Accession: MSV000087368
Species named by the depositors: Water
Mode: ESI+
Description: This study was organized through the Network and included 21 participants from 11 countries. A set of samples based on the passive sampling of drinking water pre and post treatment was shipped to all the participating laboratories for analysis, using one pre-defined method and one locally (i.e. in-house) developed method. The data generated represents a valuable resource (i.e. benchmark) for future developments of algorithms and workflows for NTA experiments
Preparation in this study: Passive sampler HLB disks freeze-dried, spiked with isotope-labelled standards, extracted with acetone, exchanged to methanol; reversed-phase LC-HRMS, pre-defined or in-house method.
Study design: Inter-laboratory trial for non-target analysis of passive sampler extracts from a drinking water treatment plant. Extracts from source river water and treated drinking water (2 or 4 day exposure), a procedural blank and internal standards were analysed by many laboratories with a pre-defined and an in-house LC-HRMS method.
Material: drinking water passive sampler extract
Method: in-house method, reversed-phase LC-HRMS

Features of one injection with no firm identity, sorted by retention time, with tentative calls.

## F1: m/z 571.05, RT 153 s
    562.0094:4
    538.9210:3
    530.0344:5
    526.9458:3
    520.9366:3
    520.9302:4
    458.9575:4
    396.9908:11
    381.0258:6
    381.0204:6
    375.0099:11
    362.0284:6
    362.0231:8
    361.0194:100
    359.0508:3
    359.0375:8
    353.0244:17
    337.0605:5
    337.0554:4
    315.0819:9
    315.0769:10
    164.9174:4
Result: Likely inorganic or metal-containing ion. This scan alone may not settle the call.

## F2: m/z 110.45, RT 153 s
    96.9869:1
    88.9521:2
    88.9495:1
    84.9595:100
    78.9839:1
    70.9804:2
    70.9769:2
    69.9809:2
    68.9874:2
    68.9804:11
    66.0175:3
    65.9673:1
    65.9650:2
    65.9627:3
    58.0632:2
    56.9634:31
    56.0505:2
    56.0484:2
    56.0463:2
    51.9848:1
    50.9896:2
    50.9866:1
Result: Likely inorganic or metal-containing ion.

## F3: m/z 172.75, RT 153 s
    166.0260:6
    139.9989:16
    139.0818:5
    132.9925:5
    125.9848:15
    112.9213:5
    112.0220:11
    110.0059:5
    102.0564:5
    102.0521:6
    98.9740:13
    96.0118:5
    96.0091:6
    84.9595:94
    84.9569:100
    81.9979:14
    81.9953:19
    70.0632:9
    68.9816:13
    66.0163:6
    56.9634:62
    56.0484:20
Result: Likely inorganic or metal-containing ion.

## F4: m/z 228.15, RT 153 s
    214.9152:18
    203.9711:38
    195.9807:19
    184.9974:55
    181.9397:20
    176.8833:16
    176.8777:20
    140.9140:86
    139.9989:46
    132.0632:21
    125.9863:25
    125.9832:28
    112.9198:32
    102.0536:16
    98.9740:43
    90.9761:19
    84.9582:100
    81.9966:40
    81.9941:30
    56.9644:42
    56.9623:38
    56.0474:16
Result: Likely inorganic or metal-containing ion. This scan alone may not settle the call.

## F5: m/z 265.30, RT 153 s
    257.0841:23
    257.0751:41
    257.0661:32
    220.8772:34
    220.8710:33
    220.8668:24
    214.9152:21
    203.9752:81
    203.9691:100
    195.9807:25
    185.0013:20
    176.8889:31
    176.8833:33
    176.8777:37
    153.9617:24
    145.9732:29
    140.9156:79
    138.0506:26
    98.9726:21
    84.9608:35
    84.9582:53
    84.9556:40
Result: Likely inorganic or metal-containing ion. This scan alone may not settle the call.

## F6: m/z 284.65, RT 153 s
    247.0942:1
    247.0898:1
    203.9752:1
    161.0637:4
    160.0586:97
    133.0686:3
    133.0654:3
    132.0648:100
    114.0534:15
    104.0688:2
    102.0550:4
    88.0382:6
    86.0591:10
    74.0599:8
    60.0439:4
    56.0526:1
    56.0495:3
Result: Likely inorganic or metal-containing ion. This scan alone may not settle the call.

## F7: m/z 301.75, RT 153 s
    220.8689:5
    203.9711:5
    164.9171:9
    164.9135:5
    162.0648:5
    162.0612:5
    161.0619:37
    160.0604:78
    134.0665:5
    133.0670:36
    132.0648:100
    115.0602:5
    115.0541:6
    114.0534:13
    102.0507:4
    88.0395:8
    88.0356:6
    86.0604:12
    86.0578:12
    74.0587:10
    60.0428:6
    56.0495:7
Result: Likely inorganic or metal-containing ion. This scan alone may not settle the call.

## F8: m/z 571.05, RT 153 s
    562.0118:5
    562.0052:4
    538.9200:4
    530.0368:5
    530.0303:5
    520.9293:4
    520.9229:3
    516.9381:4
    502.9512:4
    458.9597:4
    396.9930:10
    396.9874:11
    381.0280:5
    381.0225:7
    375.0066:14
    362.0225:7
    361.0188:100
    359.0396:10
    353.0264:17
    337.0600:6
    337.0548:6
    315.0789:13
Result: Likely inorganic or metal-containing ion. This scan alone may not settle the call.

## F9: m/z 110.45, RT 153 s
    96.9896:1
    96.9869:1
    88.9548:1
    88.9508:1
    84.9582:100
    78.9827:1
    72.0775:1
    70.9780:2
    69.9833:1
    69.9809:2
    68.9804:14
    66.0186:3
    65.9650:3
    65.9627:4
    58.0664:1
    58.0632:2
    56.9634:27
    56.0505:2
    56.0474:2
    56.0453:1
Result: Likely inorganic or metal-containing ion.

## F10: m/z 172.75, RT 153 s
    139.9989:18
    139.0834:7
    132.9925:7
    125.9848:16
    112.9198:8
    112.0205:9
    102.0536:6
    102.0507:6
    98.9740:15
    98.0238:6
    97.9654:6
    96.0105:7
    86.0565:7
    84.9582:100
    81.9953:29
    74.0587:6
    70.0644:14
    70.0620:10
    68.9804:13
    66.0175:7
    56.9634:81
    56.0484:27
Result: Likely inorganic or metal-containing ion. This scan alone may not settle the call.

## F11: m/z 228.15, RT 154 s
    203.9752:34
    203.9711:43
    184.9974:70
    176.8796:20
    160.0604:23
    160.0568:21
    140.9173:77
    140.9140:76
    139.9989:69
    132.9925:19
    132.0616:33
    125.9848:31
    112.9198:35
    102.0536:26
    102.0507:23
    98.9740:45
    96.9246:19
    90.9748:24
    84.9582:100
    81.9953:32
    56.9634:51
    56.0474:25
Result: Likely inorganic or metal-containing ion. This scan alone may not settle the call.

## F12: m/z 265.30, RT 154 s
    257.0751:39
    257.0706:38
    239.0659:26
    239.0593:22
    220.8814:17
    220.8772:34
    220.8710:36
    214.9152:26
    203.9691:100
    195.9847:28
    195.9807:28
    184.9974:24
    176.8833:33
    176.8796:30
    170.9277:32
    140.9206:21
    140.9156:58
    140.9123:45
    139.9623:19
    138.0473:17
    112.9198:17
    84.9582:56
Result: Likely inorganic or metal-containing ion. This scan alone may not settle the call.

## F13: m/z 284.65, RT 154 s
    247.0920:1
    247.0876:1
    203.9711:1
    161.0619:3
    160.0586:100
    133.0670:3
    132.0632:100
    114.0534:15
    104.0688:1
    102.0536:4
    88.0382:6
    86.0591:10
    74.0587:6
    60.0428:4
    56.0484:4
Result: Likely inorganic or metal-containing ion. This scan alone may not settle the call.

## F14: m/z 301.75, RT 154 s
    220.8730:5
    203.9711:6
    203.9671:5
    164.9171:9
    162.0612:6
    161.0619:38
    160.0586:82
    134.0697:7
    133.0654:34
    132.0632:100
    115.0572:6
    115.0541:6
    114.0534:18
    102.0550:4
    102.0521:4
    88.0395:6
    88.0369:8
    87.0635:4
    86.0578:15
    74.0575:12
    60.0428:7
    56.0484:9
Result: Likely inorganic or metal-containing ion. This scan alone may not settle the call.

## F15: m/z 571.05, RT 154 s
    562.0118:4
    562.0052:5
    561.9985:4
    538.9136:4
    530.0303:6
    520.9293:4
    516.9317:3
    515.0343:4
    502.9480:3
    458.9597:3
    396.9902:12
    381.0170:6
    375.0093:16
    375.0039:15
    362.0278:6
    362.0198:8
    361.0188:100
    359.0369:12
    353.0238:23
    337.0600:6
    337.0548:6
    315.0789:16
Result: Likely inorganic or metal-containing ion. This scan alone may not settle the call.
